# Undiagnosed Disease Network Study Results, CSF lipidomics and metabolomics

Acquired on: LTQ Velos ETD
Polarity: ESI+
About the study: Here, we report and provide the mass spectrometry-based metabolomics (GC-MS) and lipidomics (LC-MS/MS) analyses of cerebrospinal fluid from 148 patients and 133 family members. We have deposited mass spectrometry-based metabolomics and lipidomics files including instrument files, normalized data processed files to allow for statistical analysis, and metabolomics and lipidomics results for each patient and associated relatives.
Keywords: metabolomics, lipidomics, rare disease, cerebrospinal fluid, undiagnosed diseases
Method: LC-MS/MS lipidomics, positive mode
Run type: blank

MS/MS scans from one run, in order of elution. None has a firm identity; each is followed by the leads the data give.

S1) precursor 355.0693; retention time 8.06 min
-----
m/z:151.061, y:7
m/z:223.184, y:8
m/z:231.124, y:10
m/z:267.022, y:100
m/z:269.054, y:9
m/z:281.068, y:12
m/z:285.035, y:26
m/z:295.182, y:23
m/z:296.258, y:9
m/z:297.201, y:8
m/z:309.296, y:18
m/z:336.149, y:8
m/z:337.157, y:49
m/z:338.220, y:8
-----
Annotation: Likely siloxane background ion. This scan alone may not settle the call. Confidence 0.93.

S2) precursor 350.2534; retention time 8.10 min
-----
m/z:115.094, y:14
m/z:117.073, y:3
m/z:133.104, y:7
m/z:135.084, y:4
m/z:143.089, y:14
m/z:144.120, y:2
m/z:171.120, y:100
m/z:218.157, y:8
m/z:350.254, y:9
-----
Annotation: Tentative formulas, best first: C21H36NOS+ 0.42.

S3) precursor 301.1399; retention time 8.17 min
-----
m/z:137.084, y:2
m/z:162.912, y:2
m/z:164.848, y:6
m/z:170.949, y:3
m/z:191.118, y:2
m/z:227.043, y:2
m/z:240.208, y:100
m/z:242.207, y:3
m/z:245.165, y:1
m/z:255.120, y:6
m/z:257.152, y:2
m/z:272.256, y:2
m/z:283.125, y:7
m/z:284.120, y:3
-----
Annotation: Ion formula C16H22NaO4+; adduct and structure open. This ion alone may not settle the call.

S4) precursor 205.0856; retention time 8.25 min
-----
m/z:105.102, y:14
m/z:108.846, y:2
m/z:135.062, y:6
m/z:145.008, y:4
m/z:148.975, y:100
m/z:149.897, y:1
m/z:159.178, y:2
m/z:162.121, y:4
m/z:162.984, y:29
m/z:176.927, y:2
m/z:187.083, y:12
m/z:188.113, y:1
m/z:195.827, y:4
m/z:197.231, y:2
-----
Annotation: Ion formula probably C12H13O3+. This scan alone may not settle the call. Much of the strong signal is not assigned to this ion.

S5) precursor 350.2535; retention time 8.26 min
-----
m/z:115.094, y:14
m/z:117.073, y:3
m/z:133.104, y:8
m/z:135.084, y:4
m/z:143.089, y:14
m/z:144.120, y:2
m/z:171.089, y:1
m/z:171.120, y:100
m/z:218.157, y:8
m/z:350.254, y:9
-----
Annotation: Tentative formulas, best first: C21H36NOS+ 0.43.

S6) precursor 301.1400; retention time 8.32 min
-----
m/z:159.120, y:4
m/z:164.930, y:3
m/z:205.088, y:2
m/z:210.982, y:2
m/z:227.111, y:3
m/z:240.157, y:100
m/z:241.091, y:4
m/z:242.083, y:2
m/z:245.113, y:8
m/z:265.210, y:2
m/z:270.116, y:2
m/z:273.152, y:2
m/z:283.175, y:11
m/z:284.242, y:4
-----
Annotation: Ion formula C16H22NaO4+; adduct and structure open. This ion alone may not settle the call.

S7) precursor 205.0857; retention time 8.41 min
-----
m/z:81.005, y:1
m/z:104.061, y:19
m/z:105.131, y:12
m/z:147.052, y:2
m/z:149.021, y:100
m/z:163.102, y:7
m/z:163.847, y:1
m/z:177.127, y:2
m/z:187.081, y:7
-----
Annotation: Ion formula probably C12H13O3+. Much of the strong signal is not assigned to this ion.

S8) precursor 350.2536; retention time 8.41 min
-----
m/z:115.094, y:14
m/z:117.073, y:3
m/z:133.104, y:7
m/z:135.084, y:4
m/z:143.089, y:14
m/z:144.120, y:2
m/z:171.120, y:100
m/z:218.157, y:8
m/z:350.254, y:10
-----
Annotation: Tentative formulas, best first: C21H36NOS+ 0.36.

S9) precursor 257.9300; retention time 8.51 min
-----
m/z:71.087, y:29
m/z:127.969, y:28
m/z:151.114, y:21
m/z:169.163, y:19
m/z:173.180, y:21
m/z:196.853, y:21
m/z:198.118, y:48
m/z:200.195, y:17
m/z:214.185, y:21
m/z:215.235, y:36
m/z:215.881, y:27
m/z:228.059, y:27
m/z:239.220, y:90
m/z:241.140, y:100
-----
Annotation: Unassigned.

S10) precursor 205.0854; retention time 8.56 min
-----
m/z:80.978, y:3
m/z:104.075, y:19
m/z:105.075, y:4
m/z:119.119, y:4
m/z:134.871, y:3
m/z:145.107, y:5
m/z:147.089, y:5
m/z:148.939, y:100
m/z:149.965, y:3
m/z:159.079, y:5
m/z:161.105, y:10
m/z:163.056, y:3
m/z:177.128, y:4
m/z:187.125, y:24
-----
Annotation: Ion formula probably C12H13O3+. This scan alone may not settle the call. Much of the strong signal is not assigned to this ion.

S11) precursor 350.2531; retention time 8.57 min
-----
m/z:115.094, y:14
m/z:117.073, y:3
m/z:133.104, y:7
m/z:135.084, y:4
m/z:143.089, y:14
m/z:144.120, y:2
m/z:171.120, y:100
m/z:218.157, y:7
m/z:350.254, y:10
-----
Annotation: Tentative formulas, best first: C21H36NOS+ 0.56. Top candidate: [M+H]+ of C21H35NOS. Assuming C21H36NOS+: assigned ions: 218.157 C11H24NOS+, 171.120 C10H19S+, 143.089 C8H15S+, 135.084 C6H15OS+, 133.104 C7H17S+.

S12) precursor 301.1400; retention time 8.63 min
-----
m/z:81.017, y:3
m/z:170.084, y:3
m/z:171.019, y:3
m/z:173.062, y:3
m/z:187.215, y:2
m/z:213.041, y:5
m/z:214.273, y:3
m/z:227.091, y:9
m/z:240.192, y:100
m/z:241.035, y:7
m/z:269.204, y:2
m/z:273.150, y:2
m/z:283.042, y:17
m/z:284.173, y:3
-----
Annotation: Ion formula probably C16H22NaO4+. This scan alone may not settle the call.

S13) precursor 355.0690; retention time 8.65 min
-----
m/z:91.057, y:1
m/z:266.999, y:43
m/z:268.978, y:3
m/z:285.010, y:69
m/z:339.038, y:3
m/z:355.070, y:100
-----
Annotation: Likely siloxane background ion. Confidence 0.95.

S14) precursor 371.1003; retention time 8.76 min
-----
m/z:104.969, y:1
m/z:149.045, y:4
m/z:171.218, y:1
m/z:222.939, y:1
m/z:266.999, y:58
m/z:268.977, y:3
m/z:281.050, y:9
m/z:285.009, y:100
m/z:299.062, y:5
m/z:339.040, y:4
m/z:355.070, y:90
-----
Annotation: Likely siloxane background ion. This scan alone may not settle the call. Confidence 0.93.

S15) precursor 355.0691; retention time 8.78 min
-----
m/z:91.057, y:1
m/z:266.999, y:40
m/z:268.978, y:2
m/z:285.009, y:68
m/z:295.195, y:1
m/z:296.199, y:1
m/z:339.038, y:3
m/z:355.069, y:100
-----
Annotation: Likely siloxane background ion. Confidence 0.95.

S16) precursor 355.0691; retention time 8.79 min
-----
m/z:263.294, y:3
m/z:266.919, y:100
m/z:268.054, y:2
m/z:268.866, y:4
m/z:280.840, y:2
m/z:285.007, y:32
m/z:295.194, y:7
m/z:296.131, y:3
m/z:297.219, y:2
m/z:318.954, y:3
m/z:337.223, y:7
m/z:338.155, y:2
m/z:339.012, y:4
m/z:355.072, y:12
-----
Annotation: Likely siloxane background ion. This scan alone may not settle the call. Confidence 0.93.

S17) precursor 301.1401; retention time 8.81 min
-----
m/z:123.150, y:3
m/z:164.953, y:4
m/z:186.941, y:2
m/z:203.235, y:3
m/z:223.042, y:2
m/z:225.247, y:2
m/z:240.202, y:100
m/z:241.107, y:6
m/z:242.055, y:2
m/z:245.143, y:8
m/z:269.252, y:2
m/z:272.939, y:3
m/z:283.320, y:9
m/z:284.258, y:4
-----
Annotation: Ion formula probably C16H22NaO4+. This scan alone may not settle the call.

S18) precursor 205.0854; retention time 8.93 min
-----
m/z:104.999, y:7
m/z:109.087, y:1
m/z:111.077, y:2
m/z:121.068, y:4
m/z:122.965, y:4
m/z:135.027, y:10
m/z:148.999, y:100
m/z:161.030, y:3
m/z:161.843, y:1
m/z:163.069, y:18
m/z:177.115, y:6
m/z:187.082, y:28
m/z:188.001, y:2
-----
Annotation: Ion formula probably C12H13O3+. This scan alone may not settle the call. Much of the strong signal is not assigned to this ion.

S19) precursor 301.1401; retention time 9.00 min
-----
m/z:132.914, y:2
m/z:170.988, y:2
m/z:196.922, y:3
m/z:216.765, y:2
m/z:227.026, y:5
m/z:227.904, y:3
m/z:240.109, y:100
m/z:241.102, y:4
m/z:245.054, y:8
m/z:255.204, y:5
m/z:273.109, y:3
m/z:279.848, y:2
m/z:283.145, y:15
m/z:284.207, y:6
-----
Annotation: Ion formula C16H22NaO4+; adduct and structure open. This ion alone may not settle the call.

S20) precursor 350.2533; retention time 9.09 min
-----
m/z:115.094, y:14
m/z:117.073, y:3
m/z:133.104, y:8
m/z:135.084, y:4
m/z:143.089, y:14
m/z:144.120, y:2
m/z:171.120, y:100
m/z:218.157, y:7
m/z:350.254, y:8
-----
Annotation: Tentative formulas, best first: C21H36NOS+ 0.45.

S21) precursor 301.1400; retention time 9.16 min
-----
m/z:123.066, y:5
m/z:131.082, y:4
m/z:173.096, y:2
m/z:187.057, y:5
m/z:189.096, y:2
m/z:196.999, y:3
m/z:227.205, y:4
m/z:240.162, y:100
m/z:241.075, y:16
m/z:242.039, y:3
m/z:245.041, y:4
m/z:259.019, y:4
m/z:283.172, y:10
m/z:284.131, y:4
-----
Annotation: Ion formula C16H22NaO4+; adduct and structure open. This ion alone may not settle the call.

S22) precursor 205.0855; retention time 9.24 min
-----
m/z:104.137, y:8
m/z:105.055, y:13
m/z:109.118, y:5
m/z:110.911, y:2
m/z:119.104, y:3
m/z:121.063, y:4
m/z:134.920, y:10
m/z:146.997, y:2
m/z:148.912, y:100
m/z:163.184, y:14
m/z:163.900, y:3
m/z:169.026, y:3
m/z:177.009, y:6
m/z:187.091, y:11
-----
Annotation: Ion formula probably C12H13O3+. This scan alone may not settle the call. Much of the strong signal is not assigned to this ion.

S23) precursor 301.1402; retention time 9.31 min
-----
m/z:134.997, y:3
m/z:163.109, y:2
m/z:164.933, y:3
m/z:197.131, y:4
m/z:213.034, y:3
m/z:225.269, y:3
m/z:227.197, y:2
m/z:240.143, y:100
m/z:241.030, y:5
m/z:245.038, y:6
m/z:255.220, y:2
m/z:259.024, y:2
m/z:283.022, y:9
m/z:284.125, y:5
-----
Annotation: Ion formula C16H22NaO4+; adduct and structure open. This ion alone may not settle the call.

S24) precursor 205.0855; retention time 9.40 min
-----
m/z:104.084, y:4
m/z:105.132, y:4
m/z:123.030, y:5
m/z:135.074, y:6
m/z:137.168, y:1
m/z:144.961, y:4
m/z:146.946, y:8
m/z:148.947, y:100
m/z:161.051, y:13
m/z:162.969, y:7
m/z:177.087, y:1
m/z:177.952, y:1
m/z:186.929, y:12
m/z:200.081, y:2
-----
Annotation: Ion formula probably C12H13O3+. This scan alone may not settle the call. Much of the strong signal is not assigned to this ion.

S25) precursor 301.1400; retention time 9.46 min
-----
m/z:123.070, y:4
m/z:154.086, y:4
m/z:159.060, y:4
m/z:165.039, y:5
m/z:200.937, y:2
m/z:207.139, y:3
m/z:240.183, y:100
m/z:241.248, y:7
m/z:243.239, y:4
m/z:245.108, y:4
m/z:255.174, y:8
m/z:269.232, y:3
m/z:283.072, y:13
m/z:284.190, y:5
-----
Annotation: Ion formula C16H22NaO4+; adduct and structure open. This ion alone may not settle the call.

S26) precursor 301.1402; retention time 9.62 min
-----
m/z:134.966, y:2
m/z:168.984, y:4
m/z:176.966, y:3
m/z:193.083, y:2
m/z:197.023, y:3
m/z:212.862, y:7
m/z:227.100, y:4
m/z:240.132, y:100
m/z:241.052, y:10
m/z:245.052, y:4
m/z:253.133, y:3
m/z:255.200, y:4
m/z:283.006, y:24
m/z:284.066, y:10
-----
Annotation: Ion formula C16H22NaO4+; adduct and structure open. This ion alone may not settle the call.

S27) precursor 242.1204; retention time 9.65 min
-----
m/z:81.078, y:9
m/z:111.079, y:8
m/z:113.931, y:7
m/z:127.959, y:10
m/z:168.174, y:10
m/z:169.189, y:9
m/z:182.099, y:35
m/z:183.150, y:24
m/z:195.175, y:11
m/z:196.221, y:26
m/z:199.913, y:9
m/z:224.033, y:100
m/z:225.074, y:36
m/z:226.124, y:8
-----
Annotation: Losses from the precursor: C2H4O2 to 182.099.

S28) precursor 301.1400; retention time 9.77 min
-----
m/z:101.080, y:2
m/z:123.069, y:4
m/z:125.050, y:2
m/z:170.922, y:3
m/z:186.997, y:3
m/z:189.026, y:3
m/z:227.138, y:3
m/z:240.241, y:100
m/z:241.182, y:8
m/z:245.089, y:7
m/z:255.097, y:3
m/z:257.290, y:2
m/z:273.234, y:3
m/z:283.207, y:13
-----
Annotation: Ion formula C16H22NaO4+; adduct and structure open. This ion alone may not settle the call.

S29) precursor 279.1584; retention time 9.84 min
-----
m/z:90.010, y:1
m/z:103.847, y:1
m/z:104.897, y:1
m/z:123.042, y:1
m/z:149.023, y:100, ion:C8H5O3+
m/z:158.945, y:1
m/z:163.877, y:1
m/z:199.122, y:1
m/z:214.754, y:1
m/z:279.156, y:3
-----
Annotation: Ion C16H23O4+, likely [M+H]+ of C16H22O4; structure open. Confidence 0.86.
Candidates for C16H22O4 [M+H]+, with the chance of each: 23% Diisobutyl phthalate, CC(C)COC(=O)c1ccccc1C(=O)OCC(C)C | 6% Dibutyl phthalate, CCCCOC(=O)c1ccccc1C(=O)OCCCC | 5% Octyl hydrogen phthalate, CCCCCCCCOC(=O)c1ccccc1C(=O)O | 66% not listed
